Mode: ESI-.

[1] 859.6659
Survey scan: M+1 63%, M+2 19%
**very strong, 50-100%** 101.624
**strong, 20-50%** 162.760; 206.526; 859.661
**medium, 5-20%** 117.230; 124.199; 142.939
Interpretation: Tentative composition C52H91O9-. This scan alone may not settle the call. Much of the strong signal is not assigned to this ion. Retention time: 6.2 min. Energy setting: 20.

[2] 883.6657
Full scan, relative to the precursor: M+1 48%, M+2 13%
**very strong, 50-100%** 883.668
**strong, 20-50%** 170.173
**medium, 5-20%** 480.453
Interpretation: Tentative composition C54H91O9-. This scan alone may not settle the call. Retention time: 6.0 min. Energy setting: 20.

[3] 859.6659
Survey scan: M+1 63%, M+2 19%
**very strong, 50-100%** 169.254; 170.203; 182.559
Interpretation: Tentative composition C52H91O9-. This scan alone may not settle the call. Much of the strong signal is not assigned to this ion. Retention time: 6.2 min. Energy setting: 20.

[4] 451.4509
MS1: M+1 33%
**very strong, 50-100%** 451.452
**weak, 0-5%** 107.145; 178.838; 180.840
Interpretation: Composition C30H59O2-; not identified further. This scan alone may not settle the call. Retention time: 6.3 min. Energy setting: 20.

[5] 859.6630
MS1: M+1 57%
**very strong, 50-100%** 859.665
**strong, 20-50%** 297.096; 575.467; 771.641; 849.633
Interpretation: [M+HCOO]- of C51H90O7; probably Sitoindoside I, CCCCCCCCCCCCCCCC(=O)OCC1OC(OC2CCC3(C)C(=CCC4C3CCC3(C)C(C(C)CCC(CC)C(C)C)CCC43)C2)C(O)C(O)C1O or a near isomer. This scan alone may not settle the call. Retention time: 6.2 min. Energy setting: 20.
Structure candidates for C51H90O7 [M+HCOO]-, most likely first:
  37% Sitoindoside I, CCCCCCCCCCCCCCCC(=O)OCC1OC(OC2CCC3(C)C(=CCC4C3CCC3(C)C(C(C)CCC(CC)C(C)C)CCC43)C2)C(O)C(O)C1O
  3% CCCCCCCCCCCCCCCC(=O)OCC1OC(OC2CCC3(C)C(CC=C4C3CCC3(C)C4CCC3C(C)CCC(CC)C(C)C)C2)C(O)C(O)C1O
  60% not listed
Peak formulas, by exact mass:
  297.096 C14H17O7-
  575.467 C36H63O5-
  771.641 C45H87O9-
  859.665 precursor

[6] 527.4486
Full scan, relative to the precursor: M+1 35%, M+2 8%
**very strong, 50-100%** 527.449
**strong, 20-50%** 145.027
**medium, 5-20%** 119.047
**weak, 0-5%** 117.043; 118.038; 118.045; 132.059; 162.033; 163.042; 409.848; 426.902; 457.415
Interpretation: Composition C35H59O3-; not identified further. This scan alone may not settle the call. Retention time: 5.9 min. Energy setting: 20.

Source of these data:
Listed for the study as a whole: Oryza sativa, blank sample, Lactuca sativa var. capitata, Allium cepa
Mass spectrometer: Waters Xevo G2 Q-Tof
Sample: organism: Actinidia deliciosa; tissue: pericarp
Title: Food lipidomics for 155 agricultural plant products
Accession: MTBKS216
